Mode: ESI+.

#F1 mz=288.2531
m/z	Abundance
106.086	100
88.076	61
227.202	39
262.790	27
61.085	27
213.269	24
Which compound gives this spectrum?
[M+H]+ of C16H33NO3; a weak lead is Lauryl diethanolamide, CCCCCCCCCCCC(=O)N(CCO)CCO or something close to it. A better scan would help confirm this. The spectrum may be mixed. Elutes at 29.9 min. Energy setting: 30.
Peaks:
88.076 C4H10NO+
106.086 C4H12NO2+
Chance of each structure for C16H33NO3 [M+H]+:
Lauryl diethanolamide, CCCCCCCCCCCC(=O)N(CCO)CCO 29%
none of these 71%

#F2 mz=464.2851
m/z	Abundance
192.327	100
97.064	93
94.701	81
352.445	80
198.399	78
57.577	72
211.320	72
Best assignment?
Ion formula probably C22H42NO9+. This ion alone may not settle the call. Much of the strong signal is not assigned to this ion. Elutes at 29.9 min. Energy setting: 30.

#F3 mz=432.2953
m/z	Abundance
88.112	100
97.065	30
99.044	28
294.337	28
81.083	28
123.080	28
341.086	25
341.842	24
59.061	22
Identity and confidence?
Ion formula probably C22H42NO7+. A better scan would help confirm this. The spectrum may be mixed. Elutes at 29.9 min. Energy setting: 30.
Peaks:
88.112 C5H14N+
97.065 C6H9O+
99.044 C5H7O2+
123.080 C8H11O+

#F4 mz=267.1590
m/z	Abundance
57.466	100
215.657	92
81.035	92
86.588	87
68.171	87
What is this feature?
Composition C15H23O4+; not identified further. A better scan would help confirm this. Much of the strong signal is not assigned to this ion. The spectrum may be mixed. Elutes at 29.9 min. Energy setting: 30.

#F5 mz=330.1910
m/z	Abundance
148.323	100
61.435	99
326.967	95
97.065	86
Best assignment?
Ion formula probably C16H28NO6+. A better scan would help confirm this. Much of the strong signal is not assigned to this ion. The spectrum may be mixed. Elutes at 29.9 min. Energy setting: 30.

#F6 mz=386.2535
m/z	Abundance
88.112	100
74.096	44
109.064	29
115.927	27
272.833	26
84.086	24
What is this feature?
Ion formula probably C20H36NO6+. A better scan would help confirm this. The spectrum may be mixed. Elutes at 29.9 min. Energy setting: 30.
Peaks:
74.096 C4H12N+
88.112 C5H14N+

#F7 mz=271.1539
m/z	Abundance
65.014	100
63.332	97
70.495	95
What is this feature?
Ion formula probably C14H23O5+. A better scan would help confirm this. Much of the strong signal is not assigned to this ion. The spectrum may be mixed. Elutes at 29.9 min. Energy setting: 30.

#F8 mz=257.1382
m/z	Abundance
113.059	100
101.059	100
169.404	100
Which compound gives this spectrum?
Composition C13H21O5+; not identified further. This ion alone may not settle the call. Elutes at 29.9 min. Energy setting: 30.
Peaks:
101.059 C5H9O2+
113.059 C6H9O2+

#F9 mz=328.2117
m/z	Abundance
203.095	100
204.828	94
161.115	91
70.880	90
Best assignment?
Ion formula probably C17H30NO5+. A better scan would help confirm this. Much of the strong signal is not assigned to this ion. The spectrum may be mixed. Elutes at 29.9 min. Energy setting: 30.

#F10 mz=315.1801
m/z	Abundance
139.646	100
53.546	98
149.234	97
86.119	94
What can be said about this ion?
Ion formula probably C16H27O6+. This ion alone may not settle the call. Much of the strong signal is not assigned to this ion. The spectrum may be mixed. Elutes at 29.9 min. Energy setting: 30.

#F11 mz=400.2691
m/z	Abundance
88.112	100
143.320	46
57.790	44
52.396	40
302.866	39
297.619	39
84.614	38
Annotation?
Ion formula probably C21H38NO6+. A better scan would help confirm this. Much of the strong signal is not assigned to this ion. The spectrum may be mixed. Elutes at 29.9 min. Energy setting: 30.

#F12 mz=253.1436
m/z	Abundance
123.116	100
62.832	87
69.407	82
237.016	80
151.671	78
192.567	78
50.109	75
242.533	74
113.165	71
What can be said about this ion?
Ion formula probably C14H21O4+. This ion alone may not settle the call. Much of the strong signal is not assigned to this ion. The spectrum may be mixed. Elutes at 29.9 min. Energy setting: 30.

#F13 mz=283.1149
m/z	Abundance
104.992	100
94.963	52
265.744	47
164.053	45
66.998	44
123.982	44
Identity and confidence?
Ion formula probably C12H20NaO6+. This ion alone may not settle the call. Much of the strong signal is not assigned to this ion. The spectrum may be mixed. Elutes at 29.9 min. Energy setting: 30.

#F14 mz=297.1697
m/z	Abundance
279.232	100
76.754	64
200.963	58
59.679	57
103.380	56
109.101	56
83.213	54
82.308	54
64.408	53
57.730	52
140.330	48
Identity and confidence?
Ion formula probably C16H25O5+. This ion alone may not settle the call. Much of the strong signal is not assigned to this ion. The spectrum may be mixed. Elutes at 29.9 min. Energy setting: 30.

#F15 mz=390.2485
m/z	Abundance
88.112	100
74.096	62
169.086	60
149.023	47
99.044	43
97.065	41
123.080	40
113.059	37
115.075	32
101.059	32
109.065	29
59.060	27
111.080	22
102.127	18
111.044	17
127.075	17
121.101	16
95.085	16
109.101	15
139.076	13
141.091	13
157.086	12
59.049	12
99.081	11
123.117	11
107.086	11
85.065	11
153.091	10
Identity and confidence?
Ion formula probably C19H36NO7+. A better scan would help confirm this. Elutes at 30.0 min. Energy setting: 30.
Peaks:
59.049 C3H7O+
74.096 C4H12N+
85.065 C5H9O+
88.112 C5H14N+
95.085 C7H11+
97.065 C6H9O+
99.044 C5H7O2+
99.081 C6H11O+
101.059 C5H9O2+
102.127 C6H16N+
107.086 C8H11+
109.065 C7H9O+
109.101 C8H13+
111.044 C6H7O2+
111.080 C7H11O+
113.059 C6H9O2+
115.075 C6H11O2+
121.101 C9H13+
123.080 C8H11O+
123.117 C9H15+
127.075 C7H11O2+
139.076 C8H11O2+
141.091 C8H13O2+
149.023 C8H5O3+
153.091 C9H13O2+
157.086 C8H13O3+
169.086 C9H13O3+

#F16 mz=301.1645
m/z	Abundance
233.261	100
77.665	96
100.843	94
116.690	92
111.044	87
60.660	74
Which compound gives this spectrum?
Ion formula probably C15H25O6+. This ion alone may not settle the call. Much of the strong signal is not assigned to this ion. Elutes at 30.0 min. Energy setting: 30.

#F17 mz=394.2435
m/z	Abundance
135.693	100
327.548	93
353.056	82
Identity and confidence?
Ion formula probably C18H36NO8+. This ion alone may not settle the call. Much of the strong signal is not assigned to this ion. The spectrum may be mixed. Elutes at 30.0 min. Energy setting: 30.

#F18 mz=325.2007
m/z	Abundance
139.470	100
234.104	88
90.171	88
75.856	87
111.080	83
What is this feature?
Composition C18H29O5+; not identified further. A better scan would help confirm this. Much of the strong signal is not assigned to this ion. The spectrum may be mixed. Elutes at 30.0 min. Energy setting: 30.

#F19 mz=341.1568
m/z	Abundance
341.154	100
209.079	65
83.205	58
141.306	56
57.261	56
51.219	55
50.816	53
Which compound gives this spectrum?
Composition C15H26NaO7+; not identified further. This ion alone may not settle the call. Much of the strong signal is not assigned to this ion. The spectrum may be mixed. Elutes at 30.0 min. Energy setting: 30.

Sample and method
Organism or sample type: Caenorhabditis elegans
Mass spectrometer: Thermo Orbitrap ID-X Tribrid
Run details: method: positive mode lipidomics, C18; medium: NGM plates with OP50, 51 mM NaCl; genotype: wild type; material: whole worms (day 1 adults); time: day 1 adult; chromatography: Reversed phase; Thermo Accucore Vanquish C18+ UHPLC (100 x 2.1mm, 1.5um)
Dataset: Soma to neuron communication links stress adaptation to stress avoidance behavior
